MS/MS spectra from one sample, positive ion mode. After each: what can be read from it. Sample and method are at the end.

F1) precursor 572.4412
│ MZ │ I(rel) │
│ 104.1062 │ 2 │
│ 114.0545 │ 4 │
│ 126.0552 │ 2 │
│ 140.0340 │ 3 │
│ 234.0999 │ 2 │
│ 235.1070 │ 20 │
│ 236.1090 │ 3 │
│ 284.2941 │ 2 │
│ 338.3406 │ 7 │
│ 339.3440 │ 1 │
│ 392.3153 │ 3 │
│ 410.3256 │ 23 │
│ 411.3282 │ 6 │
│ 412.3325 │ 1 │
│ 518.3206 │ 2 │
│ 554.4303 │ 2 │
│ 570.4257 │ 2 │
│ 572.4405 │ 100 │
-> Best ion formula, uncertain: C34H58N3O4+. Estimated probability 0.59. tR 7.0 min.
Peak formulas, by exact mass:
m/z 572.4405 C34H58N3O4+ precursor
m/z 554.4303 C34H56N3O3+ loss of H2O
m/z 410.3256 C24H44NO4+
m/z 392.3153 C24H42NO3+
m/z 338.3406 C22H44NO+
m/z 284.2941 C18H38NO+
m/z 235.1070 C12H15N2O3+
m/z 140.0340 C6H6NO3+
m/z 126.0552 C6H8NO2+
m/z 114.0545 C5H8NO2+
m/z 104.1062 C5H14NO+

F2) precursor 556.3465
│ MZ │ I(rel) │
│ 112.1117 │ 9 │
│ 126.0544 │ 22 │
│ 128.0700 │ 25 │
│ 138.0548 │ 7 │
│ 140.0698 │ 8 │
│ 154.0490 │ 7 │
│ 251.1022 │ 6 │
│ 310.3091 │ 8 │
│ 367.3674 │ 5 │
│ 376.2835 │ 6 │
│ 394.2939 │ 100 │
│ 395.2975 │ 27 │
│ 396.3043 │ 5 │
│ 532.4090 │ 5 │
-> Best ion formula, uncertain: C29H50NO9+. Estimated probability 0.65. tR 6.2 min.
Peak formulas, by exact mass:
m/z 394.2939 C23H40NO4+
m/z 376.2835 C23H38NO3+
m/z 310.3091 C20H40NO+
m/z 154.0490 C7H8NO3+
m/z 140.0698 C7H10NO2+
m/z 138.0548 C7H8NO2+
m/z 128.0700 C6H10NO2+
m/z 126.0544 C6H8NO2+
m/z 112.1117 C7H14N+

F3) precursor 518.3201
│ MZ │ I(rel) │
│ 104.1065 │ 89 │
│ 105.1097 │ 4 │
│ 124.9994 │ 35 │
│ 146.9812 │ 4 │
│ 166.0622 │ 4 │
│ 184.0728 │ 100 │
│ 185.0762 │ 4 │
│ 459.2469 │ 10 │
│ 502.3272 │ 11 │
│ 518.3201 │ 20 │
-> Ion C26H49NO7P+, likely [M+H]+ of C26H48NO7P; structure open. Class: Glycerophospholipids. Estimated probability 0.87. tR 6.7 min.
Peak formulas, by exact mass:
m/z 518.3201 C26H49NO7P+ precursor
m/z 184.0728 C5H15NO4P+
m/z 166.0622 C5H13NO3P+
m/z 124.9994 C2H6O4P+
m/z 104.1065 C5H14NO+

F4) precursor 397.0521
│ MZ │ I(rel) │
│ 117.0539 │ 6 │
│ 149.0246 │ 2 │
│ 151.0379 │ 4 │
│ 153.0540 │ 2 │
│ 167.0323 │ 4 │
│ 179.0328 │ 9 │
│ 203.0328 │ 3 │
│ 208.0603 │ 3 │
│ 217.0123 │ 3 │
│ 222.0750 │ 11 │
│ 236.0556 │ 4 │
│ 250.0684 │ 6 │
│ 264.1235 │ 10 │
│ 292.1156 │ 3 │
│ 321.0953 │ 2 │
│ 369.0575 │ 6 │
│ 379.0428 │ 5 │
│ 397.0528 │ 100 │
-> Best ion formula, uncertain: C18H14NaO9+. Another ion of the same compound would help confirm this. tR 3.4 min.

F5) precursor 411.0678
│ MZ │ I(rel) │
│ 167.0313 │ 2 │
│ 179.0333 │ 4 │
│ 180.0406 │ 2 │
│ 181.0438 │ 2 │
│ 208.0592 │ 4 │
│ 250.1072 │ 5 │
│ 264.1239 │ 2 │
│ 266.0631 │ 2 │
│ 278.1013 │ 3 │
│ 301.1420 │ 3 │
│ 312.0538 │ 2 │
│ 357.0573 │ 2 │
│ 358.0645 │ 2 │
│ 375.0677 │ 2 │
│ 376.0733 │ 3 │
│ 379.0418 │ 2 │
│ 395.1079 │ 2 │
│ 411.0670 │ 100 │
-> Losses from the precursor: CH4O to 379.0418. Formula: undetermined. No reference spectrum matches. tR 3.2 min.

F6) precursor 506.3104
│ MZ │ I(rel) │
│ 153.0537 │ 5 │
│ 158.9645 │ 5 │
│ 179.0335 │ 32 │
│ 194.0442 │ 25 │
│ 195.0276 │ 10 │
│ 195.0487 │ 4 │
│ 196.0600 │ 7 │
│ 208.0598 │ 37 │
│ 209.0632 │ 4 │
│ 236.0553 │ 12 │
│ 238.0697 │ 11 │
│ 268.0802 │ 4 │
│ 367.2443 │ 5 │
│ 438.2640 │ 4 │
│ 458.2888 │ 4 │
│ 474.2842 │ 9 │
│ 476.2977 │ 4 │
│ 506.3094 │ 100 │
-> Losses from the precursor: CH4O to 474.2842. Low-mass fragments fit 153.0537 C8H9O3+. Tentative formulas, best first: C28H44NO7+ 0.33. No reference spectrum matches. tR 5.8 min.

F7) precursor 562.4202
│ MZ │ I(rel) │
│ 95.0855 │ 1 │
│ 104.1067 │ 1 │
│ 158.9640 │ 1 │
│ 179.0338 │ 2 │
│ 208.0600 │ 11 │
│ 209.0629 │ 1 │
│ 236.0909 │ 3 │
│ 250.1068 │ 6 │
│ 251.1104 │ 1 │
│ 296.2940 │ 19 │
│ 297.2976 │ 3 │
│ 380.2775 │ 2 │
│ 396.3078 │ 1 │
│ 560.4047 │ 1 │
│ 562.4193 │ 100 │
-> Low-mass fragments fit 104.1067 C5H14NO+, 95.0855 C7H11+. Formula: undetermined. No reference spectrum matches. tR 5.9 min.

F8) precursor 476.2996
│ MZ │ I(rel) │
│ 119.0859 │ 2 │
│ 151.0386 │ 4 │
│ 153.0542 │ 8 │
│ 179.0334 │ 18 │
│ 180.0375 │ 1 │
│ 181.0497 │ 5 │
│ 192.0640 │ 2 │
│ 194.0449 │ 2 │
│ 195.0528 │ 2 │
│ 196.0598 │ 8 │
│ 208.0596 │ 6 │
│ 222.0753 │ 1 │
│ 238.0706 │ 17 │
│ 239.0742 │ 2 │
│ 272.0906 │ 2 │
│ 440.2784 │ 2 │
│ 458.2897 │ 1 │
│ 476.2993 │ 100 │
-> Best ion formula, uncertain: C27H42NO6+. Estimated probability 0.53. tR 5.7 min.
Peak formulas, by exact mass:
m/z 476.2993 C27H42NO6+ precursor
m/z 458.2897 C27H40NO5+ loss of H2O
m/z 440.2784 C27H38NO4+ loss of 2 H2O
m/z 238.0706 C11H12NO5+
m/z 222.0753 C11H12NO4+
m/z 208.0596 C10H10NO4+
m/z 196.0598 C9H10NO4+
m/z 195.0528 C9H9NO4+•
m/z 194.0449 C9H8NO4+
m/z 192.0640 C10H10NO3+
m/z 181.0497 C9H9O4+
m/z 179.0334 C9H7O4+
m/z 153.0542 C8H9O3+
m/z 151.0386 C8H7O3+
m/z 119.0859 C9H11+

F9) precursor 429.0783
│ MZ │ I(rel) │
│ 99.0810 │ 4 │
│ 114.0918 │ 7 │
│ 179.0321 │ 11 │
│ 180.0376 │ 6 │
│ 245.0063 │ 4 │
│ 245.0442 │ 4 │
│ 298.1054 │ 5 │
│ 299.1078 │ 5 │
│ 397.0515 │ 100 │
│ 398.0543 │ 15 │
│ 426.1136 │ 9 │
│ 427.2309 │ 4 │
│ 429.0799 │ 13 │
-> Best ion formula, uncertain: C19H18NaO10+. Estimated probability 0.55. tR 3.5 min.
Peak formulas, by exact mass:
m/z 429.0799 C19H18NaO10+ precursor
m/z 397.0515 C18H14NaO9+ loss of CH4O
m/z 245.0442 C13H9O5+
m/z 99.0810 C6H11O+

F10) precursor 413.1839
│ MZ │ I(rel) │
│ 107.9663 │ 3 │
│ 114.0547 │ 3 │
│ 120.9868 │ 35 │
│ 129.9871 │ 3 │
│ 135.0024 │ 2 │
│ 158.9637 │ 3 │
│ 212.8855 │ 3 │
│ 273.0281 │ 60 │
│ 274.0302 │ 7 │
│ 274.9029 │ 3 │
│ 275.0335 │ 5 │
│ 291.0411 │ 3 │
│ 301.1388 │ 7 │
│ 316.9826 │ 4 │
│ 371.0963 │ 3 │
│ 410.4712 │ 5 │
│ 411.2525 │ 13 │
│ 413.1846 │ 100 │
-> Tentatively Isodecyl diphenyl phosphate, CC(C)CCCCCCCOP(=O)(Oc1ccccc1)Oc1ccccc1 (C22H31O4P, [M+Na]+). tR 8.8 min.

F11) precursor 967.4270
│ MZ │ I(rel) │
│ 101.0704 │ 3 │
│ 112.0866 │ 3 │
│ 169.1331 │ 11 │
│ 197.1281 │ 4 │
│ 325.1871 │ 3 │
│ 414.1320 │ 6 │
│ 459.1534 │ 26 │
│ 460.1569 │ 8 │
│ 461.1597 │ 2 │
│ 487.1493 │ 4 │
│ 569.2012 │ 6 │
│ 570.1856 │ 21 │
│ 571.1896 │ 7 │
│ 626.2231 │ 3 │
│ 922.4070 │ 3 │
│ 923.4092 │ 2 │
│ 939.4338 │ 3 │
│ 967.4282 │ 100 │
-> Losses from the precursor: CO to 939.4338, CH3NO to 922.4070. Low-mass fragments fit 169.1331 C9H17N2O+, 112.0866 C5H10N3+, 101.0704 C4H9N2O+. Formula: undetermined. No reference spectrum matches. tR 3.5 min.

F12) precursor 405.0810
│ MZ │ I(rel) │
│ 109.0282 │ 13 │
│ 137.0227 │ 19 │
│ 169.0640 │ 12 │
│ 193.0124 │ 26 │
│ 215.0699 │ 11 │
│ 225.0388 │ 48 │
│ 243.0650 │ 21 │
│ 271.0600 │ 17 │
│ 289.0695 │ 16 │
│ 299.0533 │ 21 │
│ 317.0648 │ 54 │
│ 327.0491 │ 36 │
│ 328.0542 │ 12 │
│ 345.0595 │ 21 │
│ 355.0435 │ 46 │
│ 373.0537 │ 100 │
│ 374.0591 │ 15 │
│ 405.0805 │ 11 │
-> Ion C19H17O10+, likely [M+H]+ of C19H16O10; structure open. Estimated probability 0.87. tR 2.9 min.
Peak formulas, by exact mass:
m/z 405.0805 C19H17O10+ precursor
m/z 373.0537 C18H13O9+ loss of CH4O
m/z 355.0435 C18H11O8+ loss of CH6O2
m/z 345.0595 C17H13O8+ loss of C2H4O2
m/z 327.0491 C17H11O7+ loss of C2H6O3
m/z 317.0648 C16H13O7+ loss of C3H4O3
m/z 299.0533 C16H11O6+
m/z 289.0695 C15H13O6+
m/z 271.0600 C15H11O5+
m/z 243.0650 C14H11O4+
m/z 225.0388 C10H9O6+
m/z 215.0699 C13H11O3+
m/z 193.0124 C9H5O5+
m/z 169.0640 C12H9O+
m/z 137.0227 C7H5O3+
m/z 109.0282 C6H5O2+

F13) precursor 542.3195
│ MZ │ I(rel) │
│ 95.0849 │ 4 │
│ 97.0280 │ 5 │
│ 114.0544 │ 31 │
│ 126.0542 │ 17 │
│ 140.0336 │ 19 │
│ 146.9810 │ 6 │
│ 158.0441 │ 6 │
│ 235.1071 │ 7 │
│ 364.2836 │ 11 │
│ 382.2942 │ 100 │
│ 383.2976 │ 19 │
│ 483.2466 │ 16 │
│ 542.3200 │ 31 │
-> A weak lead: LPC 18:2, C26H50NO7P, [M+Na]+. This scan alone may not settle the call. Estimated probability 0.52. tR 6.3 min.
Peak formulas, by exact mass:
m/z 542.3200 C26H50NNaO7P+ precursor
m/z 483.2466 C23H41NaO7P+ loss of C3H9N
m/z 382.2942 C22H40NO4+
m/z 364.2836 C22H38NO3+
m/z 235.1071 C8H21NaO4P+
m/z 158.0441 C6H8NO4+
m/z 146.9810 C2H5NaO4P+
m/z 140.0336 C6H6NO3+
m/z 126.0542 C6H8NO2+
m/z 114.0544 C5H8NO2+
m/z 97.0280 C5H5O2+
m/z 95.0849 C7H11+

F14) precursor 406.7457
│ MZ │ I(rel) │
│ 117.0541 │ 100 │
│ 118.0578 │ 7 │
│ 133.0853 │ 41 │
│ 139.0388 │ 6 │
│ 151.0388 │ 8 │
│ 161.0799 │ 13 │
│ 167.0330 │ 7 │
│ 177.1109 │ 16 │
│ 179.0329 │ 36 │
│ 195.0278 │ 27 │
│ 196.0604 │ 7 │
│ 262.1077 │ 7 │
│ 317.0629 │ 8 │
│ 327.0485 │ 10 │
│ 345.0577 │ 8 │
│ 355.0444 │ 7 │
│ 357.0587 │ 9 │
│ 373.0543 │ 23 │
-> Low-mass fragments fit 139.0388 C7H7O3+, 133.0853 C6H13O3+, 117.0541 C5H9O3+. Commonly read as 133.0853 (polyethylene glycol unit), though other structures fit. Formula: undetermined. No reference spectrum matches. tR 3.3 min.

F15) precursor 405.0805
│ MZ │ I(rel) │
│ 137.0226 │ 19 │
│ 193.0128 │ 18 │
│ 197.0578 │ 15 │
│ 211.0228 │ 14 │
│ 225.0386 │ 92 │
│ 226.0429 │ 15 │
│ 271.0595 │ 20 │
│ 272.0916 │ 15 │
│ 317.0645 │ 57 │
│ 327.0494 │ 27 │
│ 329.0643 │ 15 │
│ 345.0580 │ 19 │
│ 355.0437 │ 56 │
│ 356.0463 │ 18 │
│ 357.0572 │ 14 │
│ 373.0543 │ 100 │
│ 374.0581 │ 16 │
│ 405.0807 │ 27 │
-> Ion C19H17O10+, likely [M+H]+ of C19H16O10; structure open. Estimated probability 0.85. tR 2.7 min.
Peak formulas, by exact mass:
m/z 405.0807 C19H17O10+ precursor
m/z 373.0543 C18H13O9+ loss of CH4O
m/z 355.0437 C18H11O8+ loss of CH6O2
m/z 329.0643 C17H13O7+ loss of C2H4O3
m/z 327.0494 C17H11O7+ loss of C2H6O3
m/z 317.0645 C16H13O7+ loss of C3H4O3
m/z 271.0595 C15H11O5+
m/z 225.0386 C10H9O6+
m/z 211.0228 C9H7O6+
m/z 193.0128 C9H5O5+
m/z 137.0226 C7H5O3+

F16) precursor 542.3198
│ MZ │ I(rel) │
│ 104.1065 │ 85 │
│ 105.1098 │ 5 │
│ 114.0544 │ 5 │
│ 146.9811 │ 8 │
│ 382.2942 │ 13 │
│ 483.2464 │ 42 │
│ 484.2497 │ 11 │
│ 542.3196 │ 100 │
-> A weak lead: LPC 18:2, C26H50NO7P, [M+Na]+. Estimated probability 0.56. tR 6.4 min.
Peak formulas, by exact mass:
m/z 542.3196 C26H50NNaO7P+ precursor
m/z 483.2464 C23H41NaO7P+ loss of C3H9N
m/z 382.2942 C22H40NO4+
m/z 146.9811 C2H5NaO4P+
m/z 114.0544 C5H8NO2+
m/z 104.1065 C5H14NO+

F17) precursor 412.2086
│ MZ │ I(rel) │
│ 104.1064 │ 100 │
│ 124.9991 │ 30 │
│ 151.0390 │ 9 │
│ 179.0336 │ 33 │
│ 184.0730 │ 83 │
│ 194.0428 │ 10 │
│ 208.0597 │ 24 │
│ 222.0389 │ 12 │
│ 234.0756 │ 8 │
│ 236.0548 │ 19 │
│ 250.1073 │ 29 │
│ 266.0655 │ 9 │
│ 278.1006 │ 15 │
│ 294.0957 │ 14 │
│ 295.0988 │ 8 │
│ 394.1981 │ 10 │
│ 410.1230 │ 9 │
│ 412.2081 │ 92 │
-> Low-mass fragments fit 104.1064 C5H14NO+. Commonly read as 104.1064 (choline), though other structures fit. Tentative formulas, best first: C22H31NNaO5+ 0.17. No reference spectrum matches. tR 2.3 min.

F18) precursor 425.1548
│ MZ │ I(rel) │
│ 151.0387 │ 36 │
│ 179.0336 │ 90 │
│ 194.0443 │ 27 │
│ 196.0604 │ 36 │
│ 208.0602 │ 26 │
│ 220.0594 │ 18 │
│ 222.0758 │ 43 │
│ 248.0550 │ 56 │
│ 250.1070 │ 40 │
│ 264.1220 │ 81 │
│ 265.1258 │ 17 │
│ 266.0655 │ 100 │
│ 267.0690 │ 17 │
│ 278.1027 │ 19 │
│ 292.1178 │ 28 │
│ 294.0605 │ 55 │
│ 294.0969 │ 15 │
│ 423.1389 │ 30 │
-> Ion C19H25N2O9+, likely [M+H]+ of C19H24N2O9; structure open. Class: Carboxylic acids and derivatives. Estimated probability 0.81. tR 2.5 min.
Peak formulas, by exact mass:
m/z 294.0969 C14H16NO6+
m/z 294.0605 C13H12NO7+
m/z 292.1178 C15H18NO5+
m/z 266.0655 C12H12NO6+
m/z 264.1220 C14H18NO4+
m/z 250.1070 C13H16NO4+
m/z 248.0550 C12H10NO5+
m/z 222.0758 C11H12NO4+
m/z 220.0594 C11H10NO4+
m/z 208.0602 C10H10NO4+
m/z 196.0604 C9H10NO4+
m/z 194.0443 C9H8NO4+
m/z 179.0336 C9H7O4+
m/z 151.0387 C8H7O3+

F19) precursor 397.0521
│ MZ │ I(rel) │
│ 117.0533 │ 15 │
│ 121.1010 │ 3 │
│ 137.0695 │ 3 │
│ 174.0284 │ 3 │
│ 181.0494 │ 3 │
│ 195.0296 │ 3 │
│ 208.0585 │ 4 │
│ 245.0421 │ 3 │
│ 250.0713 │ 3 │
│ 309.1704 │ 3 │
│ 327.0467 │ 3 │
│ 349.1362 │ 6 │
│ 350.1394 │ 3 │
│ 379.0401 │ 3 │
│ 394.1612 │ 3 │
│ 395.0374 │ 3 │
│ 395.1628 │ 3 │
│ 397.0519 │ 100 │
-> The ion is C18H14NaO9+. Another ion of the same compound would help confirm this. tR 3.2 min.

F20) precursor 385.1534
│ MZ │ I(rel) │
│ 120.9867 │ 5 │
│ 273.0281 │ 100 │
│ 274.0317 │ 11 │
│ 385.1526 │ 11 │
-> [M+Na]+ of C20H27O4P, probably 2-Ethylhexyl diphenyl phosphate, CCCCC(CC)COP(=O)(Oc1ccccc1)Oc1ccccc1. This scan alone may not settle the call. Estimated probability 0.79. tR 8.1 min.
Peak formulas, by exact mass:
m/z 385.1526 C20H27NaO4P+ precursor
m/z 273.0281 C12H11NaO4P+
Ranked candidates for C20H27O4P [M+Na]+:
0.79 2-Ethylhexyl diphenyl phosphate, CCCCC(CC)COP(=O)(Oc1ccccc1)Oc1ccccc1
0.21 none of these

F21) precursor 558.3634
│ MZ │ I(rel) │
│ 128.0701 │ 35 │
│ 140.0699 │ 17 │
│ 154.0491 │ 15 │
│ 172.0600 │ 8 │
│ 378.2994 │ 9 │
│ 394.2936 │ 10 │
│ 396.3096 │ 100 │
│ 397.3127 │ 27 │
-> Tentatively Epicoccamide, CC(CCCCCCCCCCCCCCOC1OC(CO)C(O)C(O)C1O)C(O)=C1C(=O)C(C)N(C)C1=O or a related isomer (C29H51NO9, [M+H]+). Class: Fatty Acyls. Estimated probability 0.58. tR 6.8 min.
Peak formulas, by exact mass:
m/z 396.3096 C23H42NO4+
m/z 394.2936 C23H40NO4+
m/z 378.2994 C23H40NO3+
m/z 172.0600 C7H10NO4+
m/z 154.0491 C7H8NO3+
m/z 140.0699 C7H10NO2+
m/z 128.0701 C6H10NO2+
Ranked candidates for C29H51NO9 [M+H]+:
0.58 Epicoccamide, CC(CCCCCCCCCCCCCCOC1OC(CO)C(O)C(O)C1O)C(O)=C1C(=O)C(C)N(C)C1=O
0.42 none of these

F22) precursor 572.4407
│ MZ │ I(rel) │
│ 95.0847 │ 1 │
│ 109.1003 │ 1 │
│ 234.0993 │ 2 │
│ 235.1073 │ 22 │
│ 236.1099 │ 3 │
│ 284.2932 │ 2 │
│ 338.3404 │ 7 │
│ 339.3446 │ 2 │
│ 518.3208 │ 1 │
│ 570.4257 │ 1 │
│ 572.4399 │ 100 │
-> Best ion formula, uncertain: C34H58N3O4+. Estimated probability 0.59. tR 6.9 min.
Peak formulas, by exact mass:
m/z 572.4399 C34H58N3O4+ precursor
m/z 338.3404 C22H44NO+
m/z 284.2932 C18H38NO+
m/z 235.1073 C12H15N2O3+
m/z 234.0993 C12H14N2O3+•
m/z 109.1003 C8H13+
m/z 95.0847 C7H11+

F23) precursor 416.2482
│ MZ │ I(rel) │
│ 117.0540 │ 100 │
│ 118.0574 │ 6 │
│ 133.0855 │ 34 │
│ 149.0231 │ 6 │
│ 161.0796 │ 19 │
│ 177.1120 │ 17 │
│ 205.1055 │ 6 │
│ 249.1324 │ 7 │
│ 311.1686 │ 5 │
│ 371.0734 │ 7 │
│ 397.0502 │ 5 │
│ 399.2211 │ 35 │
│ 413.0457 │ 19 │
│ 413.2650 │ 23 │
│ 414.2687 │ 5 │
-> Losses from the precursor: NH3 to 399.2211. Tentative formulas, best first: C17H38NO10+ 0.69. If right, neutral C17H34O10, [M+NH4]+. Under C17H38NO10+: main product ions: 399.2211 C17H35O10+, 311.1686 C13H27O8+, 205.1055 C9H17O5+, 177.1120 C8H17O4+, 161.0796 C7H13O4+, 149.0231 C8H5O3+, 133.0855 C6H13O3+, 117.0540 C5H9O3+. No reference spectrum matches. tR 2.4 min.

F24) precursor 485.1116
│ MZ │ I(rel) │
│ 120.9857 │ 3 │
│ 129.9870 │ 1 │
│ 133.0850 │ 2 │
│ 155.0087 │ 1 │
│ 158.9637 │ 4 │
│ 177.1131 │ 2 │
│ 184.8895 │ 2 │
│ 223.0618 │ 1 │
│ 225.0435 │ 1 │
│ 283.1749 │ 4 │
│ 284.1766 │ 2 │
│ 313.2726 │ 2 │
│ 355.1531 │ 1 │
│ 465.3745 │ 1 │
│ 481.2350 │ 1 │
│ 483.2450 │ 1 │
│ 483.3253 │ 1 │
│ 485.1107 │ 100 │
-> Low-mass fragments fit 133.0850 C6H13O3+. Commonly read as 133.0850 (polyethylene glycol unit), though other structures fit. Formula: undetermined. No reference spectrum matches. tR 8.1 min.

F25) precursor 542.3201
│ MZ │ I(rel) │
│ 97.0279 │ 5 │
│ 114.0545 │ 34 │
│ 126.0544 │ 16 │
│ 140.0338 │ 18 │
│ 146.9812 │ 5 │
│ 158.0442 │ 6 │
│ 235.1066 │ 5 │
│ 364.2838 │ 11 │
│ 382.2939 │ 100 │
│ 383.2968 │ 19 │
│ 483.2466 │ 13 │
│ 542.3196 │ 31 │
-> A weak lead: LPC 18:2, C26H50NO7P, [M+Na]+. This scan alone may not settle the call. Estimated probability 0.52. tR 6.4 min.
Peak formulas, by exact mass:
m/z 542.3196 C26H50NNaO7P+ precursor
m/z 483.2466 C23H41NaO7P+ loss of C3H9N
m/z 382.2939 C22H40NO4+
m/z 364.2838 C22H38NO3+
m/z 235.1066 C8H21NaO4P+
m/z 158.0442 C6H8NO4+
m/z 146.9812 C2H5NaO4P+
m/z 140.0338 C6H6NO3+
m/z 126.0544 C6H8NO2+
m/z 114.0545 C5H8NO2+
m/z 97.0279 C5H5O2+

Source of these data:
Source given for the study: culture-fungus
Mass spectrometer: maXis
Medium: rice
Method: maXis QTOF LC-MS
Material: fungal culture extract on rice medium
Data set: Deep Sea Marine Fungus VLC Fractions
Repository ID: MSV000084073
